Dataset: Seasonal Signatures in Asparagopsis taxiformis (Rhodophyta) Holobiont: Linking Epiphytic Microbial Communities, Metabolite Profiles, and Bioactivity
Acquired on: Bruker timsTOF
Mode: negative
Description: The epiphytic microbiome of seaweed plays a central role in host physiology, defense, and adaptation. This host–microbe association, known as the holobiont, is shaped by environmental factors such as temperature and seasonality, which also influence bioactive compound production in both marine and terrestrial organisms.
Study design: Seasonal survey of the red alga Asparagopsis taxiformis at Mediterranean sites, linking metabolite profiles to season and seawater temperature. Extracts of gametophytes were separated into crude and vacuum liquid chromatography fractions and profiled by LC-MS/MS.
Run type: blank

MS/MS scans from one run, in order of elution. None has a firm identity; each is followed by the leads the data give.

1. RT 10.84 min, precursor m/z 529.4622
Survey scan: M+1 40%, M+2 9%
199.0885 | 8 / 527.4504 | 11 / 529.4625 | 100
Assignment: Composition C35H61O3-; not identified further. A better scan would help confirm this.

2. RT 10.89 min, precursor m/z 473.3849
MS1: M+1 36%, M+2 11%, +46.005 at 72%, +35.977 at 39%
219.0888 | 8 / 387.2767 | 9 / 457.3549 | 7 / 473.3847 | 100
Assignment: Best ion formula, uncertain: C27H53O6-. This ion alone may not settle the call. Confidence 0.63.
Peak formulas, by exact mass: 473.3847 precursor; 457.3549 C26H49O6- (CH4 lost); 387.2767 C21H39O6- (C6H14 lost)

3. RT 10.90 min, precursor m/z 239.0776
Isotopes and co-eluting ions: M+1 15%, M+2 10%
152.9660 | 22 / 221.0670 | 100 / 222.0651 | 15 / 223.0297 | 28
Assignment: Likely formula C8H16O8 ([M-H]-, ion C8H15O8-). A better scan would help confirm this. Confidence 0.77.
Candidates for C8H16O8 [M-H]-, with the chance of each: 5% 3,4,5,6,7,8-hexahydroxyoctanoic acid, O=C(O)CC(O)C(O)C(O)C(O)C(O)CO; 5% cyclooctane-1,2,3,4,5,6,7,8-octol, OC1C(O)C(O)C(O)C(O)C(O)C(O)C1O; 3% 2,4,5,6,7,8-hexahydroxyoctanoic acid, O=C(O)C(O)CC(O)C(O)C(O)C(O)CO (in silico); 87% none of these
Peak formulas, by exact mass: 221.0670 C8H13O7- (H2O lost)

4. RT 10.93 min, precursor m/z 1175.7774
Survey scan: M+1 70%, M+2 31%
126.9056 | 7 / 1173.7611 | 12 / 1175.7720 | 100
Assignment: Composition C73H107O12-; not identified further. A better scan would help confirm this.

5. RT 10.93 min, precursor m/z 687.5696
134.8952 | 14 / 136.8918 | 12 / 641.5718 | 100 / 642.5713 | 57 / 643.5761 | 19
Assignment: Likely inorganic or metal-containing ion. Confidence 0.80.

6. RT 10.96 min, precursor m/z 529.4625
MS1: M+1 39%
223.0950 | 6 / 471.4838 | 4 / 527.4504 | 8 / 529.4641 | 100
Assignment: Composition C35H61O3-; not identified further. A better scan would help confirm this.

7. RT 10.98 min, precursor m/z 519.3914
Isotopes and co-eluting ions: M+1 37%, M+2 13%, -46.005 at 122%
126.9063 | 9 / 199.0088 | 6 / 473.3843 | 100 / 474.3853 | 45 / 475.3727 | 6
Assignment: Best ion formula, uncertain: C28H55O8-. A better scan would help confirm this. Confidence 0.80.
Peak formulas, by exact mass: 473.3843 C27H53O6- (CH2O2 lost)

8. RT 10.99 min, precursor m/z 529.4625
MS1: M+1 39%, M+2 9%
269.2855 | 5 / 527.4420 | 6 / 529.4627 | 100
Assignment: Composition C35H61O3-; not identified further. A better scan would help confirm this.

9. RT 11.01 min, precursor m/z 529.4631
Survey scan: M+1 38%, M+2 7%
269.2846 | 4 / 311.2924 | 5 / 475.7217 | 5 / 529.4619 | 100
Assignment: Composition C35H61O3-; not identified further. A better scan would help confirm this.

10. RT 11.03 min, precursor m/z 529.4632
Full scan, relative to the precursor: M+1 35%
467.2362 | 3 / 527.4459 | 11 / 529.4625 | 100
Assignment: Composition C35H61O3-; not identified further.

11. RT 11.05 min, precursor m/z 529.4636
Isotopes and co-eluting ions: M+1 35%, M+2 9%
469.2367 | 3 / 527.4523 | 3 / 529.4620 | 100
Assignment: Best ion formula, uncertain: C35H61O3-. A better scan would help confirm this.

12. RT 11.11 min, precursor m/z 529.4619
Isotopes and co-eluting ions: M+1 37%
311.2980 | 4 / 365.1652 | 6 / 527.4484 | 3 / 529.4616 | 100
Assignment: Best ion formula, uncertain: C35H61O3-. A better scan would help confirm this.

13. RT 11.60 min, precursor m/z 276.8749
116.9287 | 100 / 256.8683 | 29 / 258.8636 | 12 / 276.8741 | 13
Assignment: Likely inorganic or metal-containing ion. Confidence 0.80.

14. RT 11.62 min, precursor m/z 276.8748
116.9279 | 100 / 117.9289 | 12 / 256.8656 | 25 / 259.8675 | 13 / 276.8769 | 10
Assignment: Likely inorganic or metal-containing ion. Confidence 0.80.

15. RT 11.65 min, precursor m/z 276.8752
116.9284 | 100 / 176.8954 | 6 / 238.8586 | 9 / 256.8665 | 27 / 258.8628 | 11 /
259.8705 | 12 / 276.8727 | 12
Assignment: Likely inorganic or metal-containing ion. Confidence 0.80.

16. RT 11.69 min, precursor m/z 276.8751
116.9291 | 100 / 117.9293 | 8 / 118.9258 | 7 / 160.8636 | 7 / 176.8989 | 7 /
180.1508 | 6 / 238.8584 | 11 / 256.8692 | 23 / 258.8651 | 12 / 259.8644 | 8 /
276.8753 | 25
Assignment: Likely inorganic or metal-containing ion. Confidence 0.80.

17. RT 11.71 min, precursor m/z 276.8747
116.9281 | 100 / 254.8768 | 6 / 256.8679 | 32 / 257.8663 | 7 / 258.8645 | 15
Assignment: Likely inorganic or metal-containing ion. Confidence 0.80.

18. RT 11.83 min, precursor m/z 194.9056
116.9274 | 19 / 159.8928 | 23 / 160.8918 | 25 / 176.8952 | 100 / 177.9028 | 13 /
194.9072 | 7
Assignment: Likely inorganic or metal-containing ion. Confidence 0.80.

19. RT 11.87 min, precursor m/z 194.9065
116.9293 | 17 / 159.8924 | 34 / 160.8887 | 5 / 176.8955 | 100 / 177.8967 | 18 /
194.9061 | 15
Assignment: Likely inorganic or metal-containing ion. Confidence 0.80.

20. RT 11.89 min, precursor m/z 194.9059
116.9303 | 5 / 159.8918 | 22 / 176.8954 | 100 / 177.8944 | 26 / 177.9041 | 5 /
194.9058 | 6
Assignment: Likely inorganic or metal-containing ion. Confidence 0.80.

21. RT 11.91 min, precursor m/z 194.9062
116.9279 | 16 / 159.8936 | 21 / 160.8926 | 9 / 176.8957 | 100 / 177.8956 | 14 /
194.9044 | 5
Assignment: Likely inorganic or metal-containing ion. Confidence 0.80.

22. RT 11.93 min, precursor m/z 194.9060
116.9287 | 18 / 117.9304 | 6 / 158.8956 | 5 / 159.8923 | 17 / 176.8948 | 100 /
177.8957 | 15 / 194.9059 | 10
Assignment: Likely inorganic or metal-containing ion. Confidence 0.80.

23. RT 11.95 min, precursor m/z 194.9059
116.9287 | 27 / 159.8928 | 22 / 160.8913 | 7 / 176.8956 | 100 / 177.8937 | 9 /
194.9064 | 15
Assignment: Likely inorganic or metal-containing ion. Confidence 0.80.

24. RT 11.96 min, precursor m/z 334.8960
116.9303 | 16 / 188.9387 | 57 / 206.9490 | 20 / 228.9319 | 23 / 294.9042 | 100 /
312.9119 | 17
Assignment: Likely inorganic or metal-containing ion. Confidence 0.80.

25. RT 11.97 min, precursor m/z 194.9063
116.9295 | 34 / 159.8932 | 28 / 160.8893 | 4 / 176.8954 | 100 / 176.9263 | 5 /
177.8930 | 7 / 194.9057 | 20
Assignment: Likely inorganic or metal-containing ion. Confidence 0.80.
